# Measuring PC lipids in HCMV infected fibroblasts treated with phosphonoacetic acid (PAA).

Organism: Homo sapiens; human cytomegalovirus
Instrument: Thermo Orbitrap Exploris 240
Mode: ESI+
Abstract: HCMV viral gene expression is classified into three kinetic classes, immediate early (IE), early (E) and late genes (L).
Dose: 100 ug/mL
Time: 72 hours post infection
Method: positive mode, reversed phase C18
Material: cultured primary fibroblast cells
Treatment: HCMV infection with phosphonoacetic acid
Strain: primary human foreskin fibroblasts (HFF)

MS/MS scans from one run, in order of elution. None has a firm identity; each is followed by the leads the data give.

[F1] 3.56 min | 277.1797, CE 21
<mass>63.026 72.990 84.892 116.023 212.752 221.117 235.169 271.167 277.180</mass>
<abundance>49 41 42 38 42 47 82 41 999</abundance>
Mass differences fit C2H2O to 235.169, C4H8 to 221.117. Ion formula probably C17H25O3+.

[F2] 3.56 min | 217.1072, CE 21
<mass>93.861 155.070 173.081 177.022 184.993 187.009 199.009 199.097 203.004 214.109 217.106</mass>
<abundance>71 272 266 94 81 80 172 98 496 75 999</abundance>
No confident formula. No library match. The spectrum may be mixed.

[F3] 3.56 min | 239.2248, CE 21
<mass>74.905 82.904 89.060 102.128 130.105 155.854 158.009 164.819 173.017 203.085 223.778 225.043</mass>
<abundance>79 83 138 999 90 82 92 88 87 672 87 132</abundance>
No confident formula. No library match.

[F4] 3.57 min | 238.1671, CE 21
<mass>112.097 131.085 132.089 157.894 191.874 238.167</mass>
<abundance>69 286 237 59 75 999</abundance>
Ion formula C18H21+; adduct and structure open. What was isolated is the M+1 isotope of that ion.

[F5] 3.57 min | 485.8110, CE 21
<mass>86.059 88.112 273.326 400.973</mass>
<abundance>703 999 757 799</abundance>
Reads as inorganic or metal-containing ion. This scan alone may not settle the call. Estimated probability 0.78.

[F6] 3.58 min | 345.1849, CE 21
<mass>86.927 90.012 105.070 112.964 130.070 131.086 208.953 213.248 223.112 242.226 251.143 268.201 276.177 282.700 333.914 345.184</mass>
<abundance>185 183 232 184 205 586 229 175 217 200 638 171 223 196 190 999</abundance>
Ion formula C24H25O2+; adduct and structure open. This scan alone may not settle the call.

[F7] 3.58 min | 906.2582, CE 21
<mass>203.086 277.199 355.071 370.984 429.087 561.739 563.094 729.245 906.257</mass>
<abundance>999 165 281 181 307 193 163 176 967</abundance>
Reads as siloxane background ion. Estimated probability 0.95.

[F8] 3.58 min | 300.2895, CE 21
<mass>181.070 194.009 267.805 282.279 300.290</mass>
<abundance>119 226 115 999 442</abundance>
Mass differences fit H2O to 282.279. C18H38NO2+; most likely C18H37NO2 as [M+H]+. No structure assigned. Estimated probability 0.71.

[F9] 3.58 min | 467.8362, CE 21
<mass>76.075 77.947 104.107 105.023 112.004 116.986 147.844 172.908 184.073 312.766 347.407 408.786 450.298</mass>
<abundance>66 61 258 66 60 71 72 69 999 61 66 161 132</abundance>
Reads as inorganic or metal-containing ion. This scan alone may not settle the call. Estimated probability 0.78. The spectrum may be mixed.

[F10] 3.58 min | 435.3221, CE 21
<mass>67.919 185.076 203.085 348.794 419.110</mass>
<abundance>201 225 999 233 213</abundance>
Candidate ion formulas, none certain: C25H43N2O4+ (35% of fragment height). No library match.

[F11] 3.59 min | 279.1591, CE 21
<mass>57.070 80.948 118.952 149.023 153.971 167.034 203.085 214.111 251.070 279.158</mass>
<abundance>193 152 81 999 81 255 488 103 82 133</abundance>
C16H23O4+; most likely C16H22O4 as [M+H]+. No structure assigned. This scan alone may not settle the call. Estimated probability 0.73.
Ranked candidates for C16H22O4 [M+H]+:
Diisobutyl phthalate, CC(C)COC(=O)c1ccccc1C(=O)OCC(C)C, p=24%
O=C1CCC2(CC1)OOC1(O2)C2CC3CC(C2)CC1C3, p=3%
Octyl hydrogen phthalate, CCCCCCCCOC(=O)c1ccccc1C(=O)O, p=3%
not listed, p=70%

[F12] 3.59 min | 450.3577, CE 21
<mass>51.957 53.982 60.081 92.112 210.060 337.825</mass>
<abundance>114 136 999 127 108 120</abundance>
Ion formula probably C27H48NO4+. Estimated probability 0.51.

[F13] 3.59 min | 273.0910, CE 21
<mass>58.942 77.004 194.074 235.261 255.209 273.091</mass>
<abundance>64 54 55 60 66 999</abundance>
Ion formula probably C19H13O2+. This scan alone may not settle the call.

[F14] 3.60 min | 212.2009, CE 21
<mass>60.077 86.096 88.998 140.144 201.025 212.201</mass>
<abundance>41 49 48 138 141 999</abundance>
C13H26NO+; most likely C13H25NO as [M+H]+. No structure assigned.

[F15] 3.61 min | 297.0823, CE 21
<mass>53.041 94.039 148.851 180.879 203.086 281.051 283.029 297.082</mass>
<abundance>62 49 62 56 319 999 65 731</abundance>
Reads as siloxane background ion. This scan alone may not settle the call. Estimated probability 0.93.

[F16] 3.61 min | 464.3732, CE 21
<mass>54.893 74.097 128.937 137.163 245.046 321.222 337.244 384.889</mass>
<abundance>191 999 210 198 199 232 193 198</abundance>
Ion formula probably C28H50NO4+. This scan alone may not settle the call.

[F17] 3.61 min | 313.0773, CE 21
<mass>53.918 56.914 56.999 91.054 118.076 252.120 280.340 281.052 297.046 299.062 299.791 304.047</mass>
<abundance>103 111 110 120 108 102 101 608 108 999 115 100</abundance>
Mass differences fit CH4O to 281.052. No confident formula. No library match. The spectrum may be mixed.

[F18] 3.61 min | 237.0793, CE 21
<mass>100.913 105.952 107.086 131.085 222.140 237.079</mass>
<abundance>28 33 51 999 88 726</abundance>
Candidate ion formulas, none certain: C12H14ClN2O+ (65% of fragment height). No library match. The spectrum may be mixed.

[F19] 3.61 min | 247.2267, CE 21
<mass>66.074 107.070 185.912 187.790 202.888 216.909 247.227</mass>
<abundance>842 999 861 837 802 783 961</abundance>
Ion formula probably C14H31O3+. This scan alone may not settle the call. Much of the strong signal is not assigned to this ion.

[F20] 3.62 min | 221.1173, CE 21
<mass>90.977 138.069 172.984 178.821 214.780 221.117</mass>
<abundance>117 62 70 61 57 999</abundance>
Ion formula probably C13H17O3+. Possibly formed in the source.

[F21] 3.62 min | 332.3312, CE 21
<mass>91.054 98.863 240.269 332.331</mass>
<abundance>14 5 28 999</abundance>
[M]+ of C23H42N; probably Benzyl-dimethyl-tetradecylammonium, CCCCCCCCCCCCCC[N+](C)(C)Cc1ccccc1 or a near isomer. Class: Benzene and substituted derivatives. Estimated probability 0.90.
Ranked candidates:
Benzyl-dimethyl-tetradecylammonium, CCCCCCCCCCCCCC[N+](C)(C)Cc1ccccc1 as [M]+, p=48%
N-benzyl-14-methylpentadecan-1-amine, CC(C)CCCCCCCCCCCCCNCc1ccccc1 as [M+H]+, p=8%
N-benzylhexadecan-1-amine, CCCCCCCCCCCCCCCCNCc1ccccc1 as [M+H]+, p=4%
not listed, p=40%

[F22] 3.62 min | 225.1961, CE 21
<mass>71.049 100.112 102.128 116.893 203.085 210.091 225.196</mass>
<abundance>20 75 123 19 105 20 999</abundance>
Ion formula probably C13H25N2O+. Estimated probability 0.72. The spectrum may be mixed.
Ranked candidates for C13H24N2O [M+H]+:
Dicyclohexylurea, O=C(NC1CCCCC1)NC1CCCCC1, p=20%
not listed, p=80%

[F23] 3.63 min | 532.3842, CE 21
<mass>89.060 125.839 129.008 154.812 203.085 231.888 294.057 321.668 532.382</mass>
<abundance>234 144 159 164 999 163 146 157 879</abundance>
Ion formula probably C28H54NO8+. This scan alone may not settle the call. Estimated probability 0.72.
Ranked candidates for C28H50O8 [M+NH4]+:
CC(C)(C)CC(C)(C)c1ccc(OCCOCCOCCOCCOCCOCCOCCO)cc1, p=30%
not listed, p=70%

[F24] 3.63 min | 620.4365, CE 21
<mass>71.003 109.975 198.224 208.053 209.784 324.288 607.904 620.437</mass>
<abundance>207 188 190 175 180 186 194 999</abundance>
Ion formula probably C32H62NO10+. This scan alone may not settle the call.

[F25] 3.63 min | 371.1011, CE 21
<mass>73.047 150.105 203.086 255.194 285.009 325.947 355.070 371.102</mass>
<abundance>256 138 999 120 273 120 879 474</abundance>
Reads as siloxane background ion. Estimated probability 0.95.
